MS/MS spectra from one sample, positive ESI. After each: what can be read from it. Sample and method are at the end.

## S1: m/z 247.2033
247.2027 (31, precursor), 104.1071 (100, C5H14NO+)
Annotation: Tentative composition C12H27N2O3+. Confidence 0.68. Elutes at 0.3 min.

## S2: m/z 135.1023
135.1025 (100, precursor), 117.0912 (17, C6H13O2+ loss of H2O), 89.0590 (48, C4H9O2+ loss of C2H6O)
Annotation: Tentatively 2-(2-Ethoxyethoxy)ethanol, CCOCCOCCO (C6H14O3, [M+H]+). Class: Organooxygen compounds. Confidence 0.64. Elutes at 1.3 min.
Ranked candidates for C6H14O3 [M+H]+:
  64% 2-(2-Ethoxyethoxy)ethanol, CCOCCOCCO
  36% not listed

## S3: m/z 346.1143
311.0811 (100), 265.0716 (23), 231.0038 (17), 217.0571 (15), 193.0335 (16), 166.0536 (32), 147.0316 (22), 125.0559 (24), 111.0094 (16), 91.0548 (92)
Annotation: Mass differences fit H2O + NH3 to 311.0811, C6H12O6 to 166.0536. Small ions: 111.0094 C5H3O3+, 91.0548 C7H7+. Possible markers: 91.0548 (benzyl or tropylium). No confident formula. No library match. Elutes at 1.4 min.

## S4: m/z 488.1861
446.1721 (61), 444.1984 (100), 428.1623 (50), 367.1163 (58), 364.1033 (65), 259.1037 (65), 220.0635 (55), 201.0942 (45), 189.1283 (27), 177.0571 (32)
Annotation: Mass differences fit CO2 to 444.1984. No confident formula. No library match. Elutes at 2.3 min.

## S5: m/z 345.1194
335.0814 (11), 327.1620 (16), 288.0892 (8), 184.0673 (22), 184.0486 (8), 183.0648 (100, C9H11O4+), 165.0574 (31), 153.0569 (8, C8H9O3+), 147.0440 (13, C9H7O2+), 128.0595 (8)
Annotation: Tentative composition C15H21O9+. This scan alone may not settle the call. Confidence 0.76. Elutes at 2.4 min.

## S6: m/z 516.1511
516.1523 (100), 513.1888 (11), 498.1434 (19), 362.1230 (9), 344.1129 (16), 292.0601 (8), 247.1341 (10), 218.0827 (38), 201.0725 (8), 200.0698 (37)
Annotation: Mass differences fit H2O to 498.1434. Formula candidates: C25H26NO11+ (score 0.64, explains 84%); C23H27NNaO11+ (score 0.09, explains 84%). If C25H26NO11+: fragments: 498.1434 C25H24NO10+, 344.1129 C18H18NO6+, 292.0601 C17H10NO4+, 247.1341 C15H19O3+, 218.0827 C12H12NO3+. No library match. Elutes at 2.5 min.

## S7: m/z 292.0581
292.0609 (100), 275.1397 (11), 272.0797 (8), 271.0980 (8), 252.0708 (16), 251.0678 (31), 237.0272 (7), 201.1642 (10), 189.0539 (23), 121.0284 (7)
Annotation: Tentative composition C15H11NNaO4+. Another ion of the same compound would help confirm this. Elutes at 2.5 min.

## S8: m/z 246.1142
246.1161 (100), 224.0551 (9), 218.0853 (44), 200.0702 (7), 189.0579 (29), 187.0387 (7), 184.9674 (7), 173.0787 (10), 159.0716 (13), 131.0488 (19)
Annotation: Tentative composition C14H16NO3+. This scan alone may not settle the call. Elutes at 2.7 min.

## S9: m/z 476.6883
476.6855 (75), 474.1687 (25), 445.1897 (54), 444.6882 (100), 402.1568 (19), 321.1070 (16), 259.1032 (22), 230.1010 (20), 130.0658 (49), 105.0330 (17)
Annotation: Small ions: 130.0658 C9H8N+. Possible markers: 130.0658 (indole methylene). No confident formula. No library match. Elutes at 2.7 min.

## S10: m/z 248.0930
235.0684 (7), 232.0696 (17), 231.0672 (100, C13H11O4+ loss of NH3), 230.9649 (5), 222.1096 (5), 191.0605 (7), 190.0582 (7), 189.0576 (80), 175.0413 (9, C10H7O3+ loss of C3H7NO), 124.0750 (5)
Annotation: Tentative composition C13H14NO4+. Another ion of the same compound would help confirm this. Confidence 0.75. Elutes at 3.0 min.

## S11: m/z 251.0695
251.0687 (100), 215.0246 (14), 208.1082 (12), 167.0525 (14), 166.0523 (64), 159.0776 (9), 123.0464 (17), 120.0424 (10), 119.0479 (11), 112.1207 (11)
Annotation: Tentative composition C14H12NaO3+. Another ion of the same compound would help confirm this. Some main peaks are unassigned, so the spectrum may be mixed. Elutes at 3.2 min.

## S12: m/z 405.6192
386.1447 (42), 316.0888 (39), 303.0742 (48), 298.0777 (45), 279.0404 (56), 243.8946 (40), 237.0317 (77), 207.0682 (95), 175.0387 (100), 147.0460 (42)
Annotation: No confident formula. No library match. Elutes at 3.6 min.

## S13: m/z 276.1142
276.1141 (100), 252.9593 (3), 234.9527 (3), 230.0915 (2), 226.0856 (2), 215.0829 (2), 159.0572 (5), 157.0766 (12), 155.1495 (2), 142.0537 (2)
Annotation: Formula candidates: C14H15FN3O2+ (score 0.32, explains 47%). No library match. Elutes at 3.7 min.

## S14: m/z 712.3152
712.3214 (100, precursor), 657.2590 (30), 624.1525 (28), 555.2370 (35), 288.0892 (28, C15H14NO5+), 272.0925 (29, C15H14NO4+), 269.9910 (28), 243.1447 (27), 171.1203 (27), 161.0612 (56, C10H9O2+)
Annotation: Tentative composition C34H50NO15+. Another ion of the same compound would help confirm this. Confidence 0.64. Elutes at 4.4 min.

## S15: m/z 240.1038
240.1045 (93, precursor), 201.0541 (15), 189.0555 (22), 177.1268 (10), 175.0411 (21), 172.0872 (11), 119.0447 (10), 118.0657 (31, C8H8N+), 105.0347 (100, C7H5O+), 79.0470 (10)
Annotation: C15H14NO2+; most likely C15H13NO2 as [M+H]+. No structure assigned. This scan alone may not settle the call. Confidence 0.81. Elutes at 4.4 min.

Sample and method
Species: Citrus sinensis
MS platform: maXis 4G
Preparation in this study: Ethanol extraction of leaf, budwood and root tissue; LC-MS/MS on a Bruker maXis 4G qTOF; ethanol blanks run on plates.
Run details: extract: ethanol; health: Survivor; setting: orchard grove; strain: Parson Brown scion; material: Roots; genotype: rootstock Sour Orange; disease rating: 1.5
Data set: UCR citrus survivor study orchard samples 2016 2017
